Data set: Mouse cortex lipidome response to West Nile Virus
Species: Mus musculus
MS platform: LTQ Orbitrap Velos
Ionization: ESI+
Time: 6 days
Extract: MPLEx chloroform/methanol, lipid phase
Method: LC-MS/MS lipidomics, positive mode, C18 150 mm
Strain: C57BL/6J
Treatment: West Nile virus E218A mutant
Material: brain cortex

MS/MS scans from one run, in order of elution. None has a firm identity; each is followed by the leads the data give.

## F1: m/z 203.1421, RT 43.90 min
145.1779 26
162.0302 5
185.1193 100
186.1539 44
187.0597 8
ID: Tentative composition C14H19O+. Some main peaks are unassigned, so the spectrum may be mixed.

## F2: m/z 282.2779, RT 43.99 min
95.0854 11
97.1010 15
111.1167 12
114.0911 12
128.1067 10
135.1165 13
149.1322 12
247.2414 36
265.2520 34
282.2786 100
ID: Mass differences fit NH3 to 265.2520, H2O + NH3 to 247.2414. A weak lead: FA 18:1 amide, C18H35NO, [M+H]+. Confidence 0.53.

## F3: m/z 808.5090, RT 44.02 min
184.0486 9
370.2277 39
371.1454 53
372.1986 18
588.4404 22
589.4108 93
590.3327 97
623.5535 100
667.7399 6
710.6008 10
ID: Probably PS 38:6, C44H74NO10P, as [M+H]+. A better scan would help confirm this. Confidence 0.75.

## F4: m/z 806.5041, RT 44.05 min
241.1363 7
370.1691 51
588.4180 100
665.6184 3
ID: C48H69N3NaO6+; most likely C48H69N3O6 as [M+Na]+. No structure assigned. Class: Benzene and substituted derivatives. A better scan would help confirm this. Confidence 0.75.
Candidates for C48H69N3O6 [M+Na]+, with the chance of each: Irganox 3114, CC(C)(C)c1cc(Cn2c(=O)n(Cc3cc(C(C)(C)C)c(O)c(C(C)(C)C)c3)c(=O)n(Cc3cc(C(C)(C)C)c(O)c(C(C)(C)C)c3)c2=O)cc(C(C)(C)C)c1O (30%); none of these (70%)

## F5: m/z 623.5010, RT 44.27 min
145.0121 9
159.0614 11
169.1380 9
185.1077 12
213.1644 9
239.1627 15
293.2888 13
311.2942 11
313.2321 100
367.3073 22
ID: Ion formula C41H67O4+; adduct and structure open. A better scan would help confirm this. Some main peaks are unassigned, so the spectrum may be mixed.

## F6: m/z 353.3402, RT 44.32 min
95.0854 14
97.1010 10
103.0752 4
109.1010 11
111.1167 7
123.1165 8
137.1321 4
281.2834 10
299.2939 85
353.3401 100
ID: Tentative composition C23H45O2+. Confidence 0.88.

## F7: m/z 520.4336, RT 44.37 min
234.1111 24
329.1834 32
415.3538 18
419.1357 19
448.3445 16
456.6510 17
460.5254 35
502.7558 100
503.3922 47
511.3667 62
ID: Tentative composition C32H58NO4+. A better scan would help confirm this.

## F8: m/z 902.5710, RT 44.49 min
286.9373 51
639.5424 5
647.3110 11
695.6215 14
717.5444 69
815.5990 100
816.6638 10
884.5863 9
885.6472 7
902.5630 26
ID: Tentative composition C47H85NO13P+. This ion alone may not settle the call. Some main peaks are unassigned, so the spectrum may be mixed.

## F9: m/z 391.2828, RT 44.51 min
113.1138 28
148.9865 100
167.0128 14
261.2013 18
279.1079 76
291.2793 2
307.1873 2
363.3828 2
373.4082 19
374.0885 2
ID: Tentative composition C24H39O4+. A better scan would help confirm this. Some main peaks are unassigned, so the spectrum may be mixed.

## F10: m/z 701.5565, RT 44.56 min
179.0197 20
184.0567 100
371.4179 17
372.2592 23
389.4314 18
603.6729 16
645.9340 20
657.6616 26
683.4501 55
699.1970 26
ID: Tentative composition C39H78N2O6P+. A better scan would help confirm this.

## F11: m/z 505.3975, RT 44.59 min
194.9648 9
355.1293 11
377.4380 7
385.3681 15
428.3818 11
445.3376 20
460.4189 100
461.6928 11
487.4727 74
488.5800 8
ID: Tentative composition C30H53N2O4+. A better scan would help confirm this.

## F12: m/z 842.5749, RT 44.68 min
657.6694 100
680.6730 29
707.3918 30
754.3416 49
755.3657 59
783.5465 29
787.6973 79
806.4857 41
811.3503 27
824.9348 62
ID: Tentative composition C50H76N5O6+. This ion alone may not settle the call. Some main peaks are unassigned, so the spectrum may be mixed.

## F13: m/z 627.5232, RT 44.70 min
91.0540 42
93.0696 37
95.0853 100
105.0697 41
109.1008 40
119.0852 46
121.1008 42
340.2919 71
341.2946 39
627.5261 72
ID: Low-mass fragments fit 121.1008 C9H13+, 119.0852 C9H11+, 95.0853 C7H11+.

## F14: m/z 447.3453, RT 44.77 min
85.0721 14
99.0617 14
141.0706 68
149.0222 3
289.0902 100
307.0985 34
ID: Tentative composition C28H47O4+. A better scan would help confirm this. Some main peaks are unassigned, so the spectrum may be mixed.

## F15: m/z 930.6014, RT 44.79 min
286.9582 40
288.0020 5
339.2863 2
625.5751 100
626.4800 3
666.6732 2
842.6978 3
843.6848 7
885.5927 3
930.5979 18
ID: Tentative composition C49H89NO13P+. A better scan would help confirm this. Confidence 0.70.

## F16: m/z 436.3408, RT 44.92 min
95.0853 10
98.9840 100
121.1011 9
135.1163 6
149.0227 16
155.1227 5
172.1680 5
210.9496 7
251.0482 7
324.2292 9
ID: Tentative composition C26H46NO4+. A better scan would help confirm this. Some main peaks are unassigned, so the spectrum may be mixed.

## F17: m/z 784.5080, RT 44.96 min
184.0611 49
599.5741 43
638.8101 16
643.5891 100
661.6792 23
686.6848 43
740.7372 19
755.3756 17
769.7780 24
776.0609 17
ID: Ion formula C42H75NO10P+; adduct and structure open. A better scan would help confirm this. Some main peaks are unassigned, so the spectrum may be mixed.

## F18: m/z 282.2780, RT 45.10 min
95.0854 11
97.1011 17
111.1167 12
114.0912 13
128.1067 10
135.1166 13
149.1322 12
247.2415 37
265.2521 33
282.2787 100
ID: Mass differences fit NH3 to 265.2521, H2O + NH3 to 247.2415. A weak lead: FA 18:1 amide, C18H35NO, [M+H]+. Confidence 0.53.

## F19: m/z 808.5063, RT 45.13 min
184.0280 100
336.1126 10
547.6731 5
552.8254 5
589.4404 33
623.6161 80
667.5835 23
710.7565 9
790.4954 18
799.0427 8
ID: Mass differences fit H2O to 790.4954. Tentative composition C44H75NO10P+. A better scan would help confirm this.

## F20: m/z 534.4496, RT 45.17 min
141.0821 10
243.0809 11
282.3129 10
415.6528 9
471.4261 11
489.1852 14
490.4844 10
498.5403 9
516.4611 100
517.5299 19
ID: Tentative composition C33H60NO4+.

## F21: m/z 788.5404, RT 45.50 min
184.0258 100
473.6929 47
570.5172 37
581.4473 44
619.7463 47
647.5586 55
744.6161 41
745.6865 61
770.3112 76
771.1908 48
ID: Ion formula C42H79NO10P+; adduct and structure open. A better scan would help confirm this.

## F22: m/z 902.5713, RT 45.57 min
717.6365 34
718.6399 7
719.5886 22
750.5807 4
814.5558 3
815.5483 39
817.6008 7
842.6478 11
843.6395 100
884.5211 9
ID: Tentative composition C47H85NO13P+.

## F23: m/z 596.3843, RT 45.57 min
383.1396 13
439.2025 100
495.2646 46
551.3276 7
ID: Candidate ion formulas, none certain: C36H55NO4P+ 0.20.

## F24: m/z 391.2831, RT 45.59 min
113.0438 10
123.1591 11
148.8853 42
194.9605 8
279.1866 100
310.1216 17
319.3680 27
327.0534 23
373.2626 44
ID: Tentative composition C24H39O4+. A better scan would help confirm this. Some main peaks are unassigned, so the spectrum may be mixed.

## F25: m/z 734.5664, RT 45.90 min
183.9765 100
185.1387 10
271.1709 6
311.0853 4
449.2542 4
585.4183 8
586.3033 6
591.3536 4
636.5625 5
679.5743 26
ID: Ion formula C40H81NO8P+; adduct and structure open. A better scan would help confirm this. Confidence 0.91.

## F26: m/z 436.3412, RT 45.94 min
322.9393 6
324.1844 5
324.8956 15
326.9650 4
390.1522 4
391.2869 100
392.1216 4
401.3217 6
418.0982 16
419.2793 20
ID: Tentative composition C26H46NO4+. A better scan would help confirm this.

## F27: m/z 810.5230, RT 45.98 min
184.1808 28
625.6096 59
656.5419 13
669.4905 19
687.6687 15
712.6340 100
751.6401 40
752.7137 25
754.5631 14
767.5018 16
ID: Tentative composition C44H77NO10P+. A better scan would help confirm this.

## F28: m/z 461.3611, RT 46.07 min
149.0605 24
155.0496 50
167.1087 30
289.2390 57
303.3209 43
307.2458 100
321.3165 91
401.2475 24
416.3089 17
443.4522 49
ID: Tentative composition C29H49O4+. A better scan would help confirm this.

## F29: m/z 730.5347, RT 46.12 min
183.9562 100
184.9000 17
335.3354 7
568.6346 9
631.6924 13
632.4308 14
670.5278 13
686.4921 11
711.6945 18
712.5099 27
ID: Tentative composition C40H77NO8P+. Confidence 0.58.

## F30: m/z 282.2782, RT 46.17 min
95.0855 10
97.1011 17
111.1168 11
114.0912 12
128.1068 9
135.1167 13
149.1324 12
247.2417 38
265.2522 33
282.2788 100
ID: Mass differences fit NH3 to 265.2522, H2O + NH3 to 247.2417. A weak lead: FA 18:1 amide, C18H35NO, [M+H]+. Confidence 0.53.

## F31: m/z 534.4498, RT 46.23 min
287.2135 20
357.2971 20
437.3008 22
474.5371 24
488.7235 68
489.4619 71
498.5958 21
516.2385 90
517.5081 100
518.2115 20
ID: Tentative composition C33H60NO4+. A better scan would help confirm this. Some main peaks are unassigned, so the spectrum may be mixed.

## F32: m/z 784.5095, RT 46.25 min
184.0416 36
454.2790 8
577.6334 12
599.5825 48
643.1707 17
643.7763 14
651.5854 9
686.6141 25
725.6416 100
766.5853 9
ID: Ion formula C42H75NO10P+; adduct and structure open. A better scan would help confirm this. Some main peaks are unassigned, so the spectrum may be mixed.

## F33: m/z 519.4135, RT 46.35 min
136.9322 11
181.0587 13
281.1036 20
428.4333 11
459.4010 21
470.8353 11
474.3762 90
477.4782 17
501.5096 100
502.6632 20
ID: Tentative composition C31H55N2O4+. A better scan would help confirm this. Some main peaks are unassigned, so the spectrum may be mixed.

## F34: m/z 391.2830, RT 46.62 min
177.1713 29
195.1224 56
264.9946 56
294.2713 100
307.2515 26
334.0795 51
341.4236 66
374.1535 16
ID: Tentative composition C24H39O4+. A better scan would help confirm this.
